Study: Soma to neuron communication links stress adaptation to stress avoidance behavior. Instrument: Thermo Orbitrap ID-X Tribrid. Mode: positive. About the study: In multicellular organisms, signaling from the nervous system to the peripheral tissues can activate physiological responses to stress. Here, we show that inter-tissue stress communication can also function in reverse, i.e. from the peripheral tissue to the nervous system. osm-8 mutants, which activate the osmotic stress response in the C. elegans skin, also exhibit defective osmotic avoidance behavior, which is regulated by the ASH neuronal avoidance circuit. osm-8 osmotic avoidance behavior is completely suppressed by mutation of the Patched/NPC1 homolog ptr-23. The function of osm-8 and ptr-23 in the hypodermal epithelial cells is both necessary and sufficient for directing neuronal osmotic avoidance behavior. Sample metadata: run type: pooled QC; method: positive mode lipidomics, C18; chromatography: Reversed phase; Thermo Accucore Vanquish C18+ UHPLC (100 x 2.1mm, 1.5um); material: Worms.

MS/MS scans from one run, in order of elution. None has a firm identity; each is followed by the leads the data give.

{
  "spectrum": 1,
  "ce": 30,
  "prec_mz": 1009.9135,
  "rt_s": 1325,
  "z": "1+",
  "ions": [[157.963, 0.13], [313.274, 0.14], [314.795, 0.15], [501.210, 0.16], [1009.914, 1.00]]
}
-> Best ion formula, uncertain: C64H122NaO6+. This ion alone may not settle the call.

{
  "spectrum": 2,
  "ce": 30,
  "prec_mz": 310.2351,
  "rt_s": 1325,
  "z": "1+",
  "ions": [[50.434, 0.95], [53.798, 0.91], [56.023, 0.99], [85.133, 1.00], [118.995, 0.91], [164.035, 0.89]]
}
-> The ion is C16H33NNaO3+. This ion alone may not settle the call. Much of the strong signal is not assigned to this ion.

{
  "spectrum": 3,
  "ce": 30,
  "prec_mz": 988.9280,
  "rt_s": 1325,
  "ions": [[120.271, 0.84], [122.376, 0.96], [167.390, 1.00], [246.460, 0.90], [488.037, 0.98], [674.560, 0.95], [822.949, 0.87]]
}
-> Best ion formula, uncertain: C63H122NO6+. A better scan would help confirm this. Much of the strong signal is not assigned to this ion.

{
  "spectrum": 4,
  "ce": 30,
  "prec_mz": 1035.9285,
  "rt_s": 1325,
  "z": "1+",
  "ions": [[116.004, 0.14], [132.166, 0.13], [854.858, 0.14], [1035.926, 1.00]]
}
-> The ion is C66H124NaO6+. This ion alone may not settle the call.

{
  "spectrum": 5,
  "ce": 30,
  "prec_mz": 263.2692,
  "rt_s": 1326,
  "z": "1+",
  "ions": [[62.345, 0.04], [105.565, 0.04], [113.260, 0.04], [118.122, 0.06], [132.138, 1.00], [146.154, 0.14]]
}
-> Best ion formula, uncertain: C14H35N2O2+. A better scan would help confirm this. (p = 0.73).
Peak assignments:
  146.154: C8H20NO+
  132.138: C7H18NO+
  118.122: C6H16NO+

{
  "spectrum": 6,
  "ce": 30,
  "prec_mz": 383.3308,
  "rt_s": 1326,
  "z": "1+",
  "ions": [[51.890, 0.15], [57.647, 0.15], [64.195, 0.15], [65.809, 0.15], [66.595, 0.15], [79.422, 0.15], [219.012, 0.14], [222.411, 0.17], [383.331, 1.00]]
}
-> Best ion formula, uncertain: C27H43O+. A better scan would help confirm this. Much of the strong signal is not assigned to this ion.

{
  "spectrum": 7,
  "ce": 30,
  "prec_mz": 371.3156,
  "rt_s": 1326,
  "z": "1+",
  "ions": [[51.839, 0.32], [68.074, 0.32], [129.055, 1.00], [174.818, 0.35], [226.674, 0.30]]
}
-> Best ion formula, uncertain: C22H43O4+. A better scan would help confirm this. Much of the strong signal is not assigned to this ion.

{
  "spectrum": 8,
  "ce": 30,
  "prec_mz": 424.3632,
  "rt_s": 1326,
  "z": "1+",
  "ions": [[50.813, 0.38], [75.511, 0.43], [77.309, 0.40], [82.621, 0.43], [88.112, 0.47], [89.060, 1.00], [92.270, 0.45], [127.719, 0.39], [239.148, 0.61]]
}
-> Best ion formula, uncertain: C22H50NO6+. Much of the strong signal is not assigned to this ion.

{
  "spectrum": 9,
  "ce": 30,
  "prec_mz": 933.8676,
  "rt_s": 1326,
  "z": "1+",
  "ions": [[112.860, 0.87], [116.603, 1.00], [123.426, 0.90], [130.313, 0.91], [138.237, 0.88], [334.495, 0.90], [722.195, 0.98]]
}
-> Best ion formula, uncertain: C59H114NO6+. What was isolated is the M+1 isotope of that ion.

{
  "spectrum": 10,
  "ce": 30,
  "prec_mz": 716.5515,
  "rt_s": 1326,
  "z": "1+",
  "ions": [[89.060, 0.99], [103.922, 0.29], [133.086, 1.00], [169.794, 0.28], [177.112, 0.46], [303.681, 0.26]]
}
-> [M+NH4]+ of C36H74O12; a weak lead is CCCCCCCCCCCCCCOCCOCCOCCOCCOCCOCCOCCOCCOCCOCCOCCO or something close to it. Likely class: Organooxygen compounds. (p = 0.51).
Peak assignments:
  177.112: C8H17O4+
  133.086: C6H13O3+
  89.060: C4H9O2+
Structure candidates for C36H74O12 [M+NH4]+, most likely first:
  CCCCCCCCCCCCCCOCCOCCOCCOCCOCCOCCOCCOCCOCCOCCOCCO (0.51)
  something else (0.49)

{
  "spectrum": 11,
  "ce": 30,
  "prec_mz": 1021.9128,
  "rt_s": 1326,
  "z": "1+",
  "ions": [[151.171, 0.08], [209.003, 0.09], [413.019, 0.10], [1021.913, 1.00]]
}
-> The ion is C65H122NaO6+. This ion alone may not settle the call.

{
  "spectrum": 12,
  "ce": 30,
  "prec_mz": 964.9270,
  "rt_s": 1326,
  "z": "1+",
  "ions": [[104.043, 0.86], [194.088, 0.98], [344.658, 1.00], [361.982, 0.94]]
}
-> Best ion formula, uncertain: C61H122NO6+. A better scan would help confirm this. Much of the strong signal is not assigned to this ion. The spectrum may be mixed.

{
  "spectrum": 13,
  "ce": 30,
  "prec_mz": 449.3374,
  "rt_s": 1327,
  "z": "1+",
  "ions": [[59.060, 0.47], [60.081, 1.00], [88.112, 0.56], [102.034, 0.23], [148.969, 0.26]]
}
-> Best ion formula, uncertain: C26H45N2O4+. A better scan would help confirm this. (p = 0.78).
Peak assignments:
  102.034: C7H4N+
  88.112: C5H14N+
  60.081: C3H10N+
  59.060: C2H7N2+

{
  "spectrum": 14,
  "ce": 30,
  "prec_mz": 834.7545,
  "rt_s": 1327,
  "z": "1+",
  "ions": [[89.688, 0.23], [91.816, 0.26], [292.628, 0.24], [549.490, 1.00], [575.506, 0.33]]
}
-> Best ion formula, uncertain: C52H100NO6+.

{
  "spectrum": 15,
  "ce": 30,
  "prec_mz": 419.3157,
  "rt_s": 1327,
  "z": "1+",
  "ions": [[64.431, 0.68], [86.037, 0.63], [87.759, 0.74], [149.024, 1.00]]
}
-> The ion is C26H43O4+. Likely class: Benzene and substituted derivatives. A better scan would help confirm this. (p = 0.98).
Peak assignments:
  149.024: C8H5O3+
Structure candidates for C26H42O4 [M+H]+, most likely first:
  Diisononyl phthalate, CC(C)CCCCCCOC(=O)c1ccccc1C(=O)OCCCCCCC(C)C (0.23)
  Octyl decyl phthalate, CCCCCCCCCCOC(=O)c1ccccc1C(=O)OCCCCCCCC (0.04)
  bis(4,5-dimethylheptyl) benzene-1,2-dicarboxylate, CCC(C)C(C)CCCOC(=O)c1ccccc1C(=O)OCCCC(C)C(C)CC (0.03)
  CC(C)CCCCCCCCCCCOC(=O)c1ccccc1C(=O)OCC(C)C (0.03)
  something else (0.67)
